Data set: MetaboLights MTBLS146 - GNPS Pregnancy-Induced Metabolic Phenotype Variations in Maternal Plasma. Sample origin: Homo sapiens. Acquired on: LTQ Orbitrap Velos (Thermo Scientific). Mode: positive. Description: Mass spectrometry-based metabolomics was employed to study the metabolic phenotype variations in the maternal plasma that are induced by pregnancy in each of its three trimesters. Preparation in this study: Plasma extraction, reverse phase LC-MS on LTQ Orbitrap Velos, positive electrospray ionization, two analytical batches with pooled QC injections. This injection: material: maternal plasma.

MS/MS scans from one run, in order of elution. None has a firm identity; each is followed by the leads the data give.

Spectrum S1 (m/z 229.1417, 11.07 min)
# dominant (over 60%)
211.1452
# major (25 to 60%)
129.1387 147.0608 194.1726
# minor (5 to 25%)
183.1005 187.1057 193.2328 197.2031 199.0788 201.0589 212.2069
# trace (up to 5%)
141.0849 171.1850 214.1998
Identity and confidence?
Best ion formula, uncertain: C12H21O4+. This scan alone may not settle the call. Some main peaks are unassigned, so the spectrum may be mixed.

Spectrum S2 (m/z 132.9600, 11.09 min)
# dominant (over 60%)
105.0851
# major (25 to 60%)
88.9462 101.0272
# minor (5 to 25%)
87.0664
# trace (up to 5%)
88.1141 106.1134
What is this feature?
Likely inorganic or metal-containing ion. This scan alone may not settle the call. Estimated probability 0.78.

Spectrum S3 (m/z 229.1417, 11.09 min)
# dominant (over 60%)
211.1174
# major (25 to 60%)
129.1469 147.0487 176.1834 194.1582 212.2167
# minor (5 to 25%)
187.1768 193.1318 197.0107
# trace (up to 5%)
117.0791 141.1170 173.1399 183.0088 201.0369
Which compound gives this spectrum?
Best ion formula, uncertain: C12H21O4+. This scan alone may not settle the call. Some main peaks are unassigned, so the spectrum may be mixed.

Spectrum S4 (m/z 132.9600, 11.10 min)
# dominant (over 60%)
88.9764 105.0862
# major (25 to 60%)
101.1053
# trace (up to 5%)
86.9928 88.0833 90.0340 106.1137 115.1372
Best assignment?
Likely inorganic or metal-containing ion. This scan alone may not settle the call. Estimated probability 0.78.

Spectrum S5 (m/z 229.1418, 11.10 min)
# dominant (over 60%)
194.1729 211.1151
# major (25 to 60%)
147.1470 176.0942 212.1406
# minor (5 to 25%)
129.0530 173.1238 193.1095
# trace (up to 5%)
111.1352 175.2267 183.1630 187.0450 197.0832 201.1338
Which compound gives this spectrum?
Best ion formula, uncertain: C12H21O4+. This scan alone may not settle the call. Some main peaks are unassigned, so the spectrum may be mixed.

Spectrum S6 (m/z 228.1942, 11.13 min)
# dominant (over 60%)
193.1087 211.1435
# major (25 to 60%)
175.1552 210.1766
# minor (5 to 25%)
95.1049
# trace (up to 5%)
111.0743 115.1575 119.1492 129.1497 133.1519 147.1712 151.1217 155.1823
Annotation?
Composition C13H26NO2+; not identified further. This scan alone may not settle the call. Some main peaks are unassigned, so the spectrum may be mixed.

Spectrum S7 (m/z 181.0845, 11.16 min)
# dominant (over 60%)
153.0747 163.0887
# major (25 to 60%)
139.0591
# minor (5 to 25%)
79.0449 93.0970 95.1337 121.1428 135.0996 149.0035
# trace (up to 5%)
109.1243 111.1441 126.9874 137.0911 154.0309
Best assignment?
Best ion formula, uncertain: C10H13O3+. This scan alone may not settle the call. Some main peaks are unassigned, so the spectrum may be mixed.

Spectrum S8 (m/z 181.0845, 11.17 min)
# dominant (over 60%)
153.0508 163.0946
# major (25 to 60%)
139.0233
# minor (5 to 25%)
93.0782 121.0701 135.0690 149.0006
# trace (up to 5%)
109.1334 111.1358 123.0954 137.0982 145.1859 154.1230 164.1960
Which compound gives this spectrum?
Best ion formula, uncertain: C10H13O3+. This scan alone may not settle the call. Some main peaks are unassigned, so the spectrum may be mixed.

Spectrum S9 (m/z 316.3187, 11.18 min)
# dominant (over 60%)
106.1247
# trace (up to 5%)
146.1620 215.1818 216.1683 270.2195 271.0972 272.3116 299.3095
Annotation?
Best ion formula, uncertain: C19H42NO2+. This scan alone may not settle the call. Some main peaks are unassigned, so the spectrum may be mixed.

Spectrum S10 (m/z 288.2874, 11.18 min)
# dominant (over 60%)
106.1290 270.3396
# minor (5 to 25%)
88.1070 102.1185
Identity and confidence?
Best ion formula, uncertain: C17H38NO2+. This scan alone may not settle the call. Some main peaks are unassigned, so the spectrum may be mixed.

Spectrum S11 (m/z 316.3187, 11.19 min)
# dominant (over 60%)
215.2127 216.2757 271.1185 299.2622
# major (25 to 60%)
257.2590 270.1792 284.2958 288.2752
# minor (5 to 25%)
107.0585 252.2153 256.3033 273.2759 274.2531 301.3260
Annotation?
Best ion formula, uncertain: C19H42NO2+. This scan alone may not settle the call. Some main peaks are unassigned, so the spectrum may be mixed.

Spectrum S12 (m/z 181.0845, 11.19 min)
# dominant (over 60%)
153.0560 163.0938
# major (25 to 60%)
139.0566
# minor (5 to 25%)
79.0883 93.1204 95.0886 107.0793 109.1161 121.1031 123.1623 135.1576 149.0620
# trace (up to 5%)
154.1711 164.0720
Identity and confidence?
Best ion formula, uncertain: C10H13O3+. This scan alone may not settle the call. Some main peaks are unassigned, so the spectrum may be mixed.

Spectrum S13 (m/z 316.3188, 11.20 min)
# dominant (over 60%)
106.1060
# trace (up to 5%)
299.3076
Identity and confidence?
Best ion formula, uncertain: C19H42NO2+. This scan alone may not settle the call. Some main peaks are unassigned, so the spectrum may be mixed.

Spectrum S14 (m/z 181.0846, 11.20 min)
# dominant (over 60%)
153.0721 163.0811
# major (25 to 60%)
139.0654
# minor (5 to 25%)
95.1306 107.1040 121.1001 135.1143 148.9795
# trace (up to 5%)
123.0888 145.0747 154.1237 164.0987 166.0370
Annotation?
Best ion formula, uncertain: C10H13O3+. This scan alone may not settle the call. Some main peaks are unassigned, so the spectrum may be mixed.

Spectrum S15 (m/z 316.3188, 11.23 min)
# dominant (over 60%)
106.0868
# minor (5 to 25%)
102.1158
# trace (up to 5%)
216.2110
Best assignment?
Best ion formula, uncertain: C19H42NO2+. Estimated probability 0.56.

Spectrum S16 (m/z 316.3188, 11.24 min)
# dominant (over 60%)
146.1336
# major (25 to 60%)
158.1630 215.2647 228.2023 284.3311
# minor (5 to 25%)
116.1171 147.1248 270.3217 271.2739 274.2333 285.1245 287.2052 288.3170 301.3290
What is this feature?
Best ion formula, uncertain: C19H42NO2+. This scan alone may not settle the call. Some main peaks are unassigned, so the spectrum may be mixed.

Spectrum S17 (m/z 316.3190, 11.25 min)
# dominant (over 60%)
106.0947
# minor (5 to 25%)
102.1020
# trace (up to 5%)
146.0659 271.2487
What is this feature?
Best ion formula, uncertain: C19H42NO2+. This scan alone may not settle the call. Some main peaks are unassigned, so the spectrum may be mixed.

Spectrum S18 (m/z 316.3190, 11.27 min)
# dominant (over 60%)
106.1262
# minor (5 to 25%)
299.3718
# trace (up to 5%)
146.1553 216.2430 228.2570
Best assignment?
Best ion formula, uncertain: C19H42NO2+. This scan alone may not settle the call. Some main peaks are unassigned, so the spectrum may be mixed.

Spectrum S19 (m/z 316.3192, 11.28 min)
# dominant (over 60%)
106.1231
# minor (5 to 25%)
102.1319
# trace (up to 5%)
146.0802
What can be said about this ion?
Best ion formula, uncertain: C19H42NO2+. This scan alone may not settle the call. Some main peaks are unassigned, so the spectrum may be mixed.

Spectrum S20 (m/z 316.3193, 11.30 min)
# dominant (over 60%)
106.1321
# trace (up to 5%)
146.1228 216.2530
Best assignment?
Best ion formula, uncertain: C19H42NO2+. This scan alone may not settle the call. Some main peaks are unassigned, so the spectrum may be mixed.

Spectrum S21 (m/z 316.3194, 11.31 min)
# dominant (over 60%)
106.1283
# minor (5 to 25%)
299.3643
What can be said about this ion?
Best ion formula, uncertain: C19H42NO2+. This scan alone may not settle the call. Some main peaks are unassigned, so the spectrum may be mixed.

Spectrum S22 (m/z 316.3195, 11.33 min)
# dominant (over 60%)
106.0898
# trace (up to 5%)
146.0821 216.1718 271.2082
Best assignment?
Best ion formula, uncertain: C19H42NO2+. Some main peaks are unassigned, so the spectrum may be mixed.

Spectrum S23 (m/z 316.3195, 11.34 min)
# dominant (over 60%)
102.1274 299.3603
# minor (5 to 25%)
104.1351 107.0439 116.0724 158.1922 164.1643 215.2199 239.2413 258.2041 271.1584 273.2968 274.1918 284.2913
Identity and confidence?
Precursor loses CH4O to 284.2913. Best ion formula, uncertain: C19H42NO2+. This scan alone may not settle the call. Some main peaks are unassigned, so the spectrum may be mixed.

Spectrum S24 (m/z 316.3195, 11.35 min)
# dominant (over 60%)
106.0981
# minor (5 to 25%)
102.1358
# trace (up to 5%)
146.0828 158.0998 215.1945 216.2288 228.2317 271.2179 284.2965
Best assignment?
Best ion formula, uncertain: C19H42NO2+. This scan alone may not settle the call. Some main peaks are unassigned, so the spectrum may be mixed.

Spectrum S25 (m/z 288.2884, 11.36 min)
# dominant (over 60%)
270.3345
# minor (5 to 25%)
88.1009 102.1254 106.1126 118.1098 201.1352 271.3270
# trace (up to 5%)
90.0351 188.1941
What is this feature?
Best ion formula, uncertain: C17H38NO2+. This scan alone may not settle the call. Some main peaks are unassigned, so the spectrum may be mixed.

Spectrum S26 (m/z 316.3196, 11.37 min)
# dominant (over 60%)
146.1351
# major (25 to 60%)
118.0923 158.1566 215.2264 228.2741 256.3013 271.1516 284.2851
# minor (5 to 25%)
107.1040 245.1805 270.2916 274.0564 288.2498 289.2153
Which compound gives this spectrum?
Best ion formula, uncertain: C19H42NO2+. This scan alone may not settle the call. Some main peaks are unassigned, so the spectrum may be mixed.

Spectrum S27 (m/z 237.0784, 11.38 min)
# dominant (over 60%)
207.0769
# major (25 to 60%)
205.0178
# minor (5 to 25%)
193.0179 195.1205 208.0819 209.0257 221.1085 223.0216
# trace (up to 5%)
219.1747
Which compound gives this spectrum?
Likely siloxane background ion. This scan alone may not settle the call. Estimated probability 0.93.

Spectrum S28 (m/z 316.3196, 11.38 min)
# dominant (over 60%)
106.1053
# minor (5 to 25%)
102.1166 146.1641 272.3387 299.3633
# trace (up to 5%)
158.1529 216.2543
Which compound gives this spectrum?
Best ion formula, uncertain: C19H42NO2+. This scan alone may not settle the call. Some main peaks are unassigned, so the spectrum may be mixed.

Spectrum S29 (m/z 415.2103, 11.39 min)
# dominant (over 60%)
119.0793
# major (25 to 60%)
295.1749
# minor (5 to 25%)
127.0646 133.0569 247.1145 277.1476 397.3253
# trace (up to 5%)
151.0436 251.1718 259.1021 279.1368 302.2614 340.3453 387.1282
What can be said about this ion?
Best ion formula, uncertain: C22H32NaO6+. This scan alone may not settle the call. Some main peaks are unassigned, so the spectrum may be mixed.
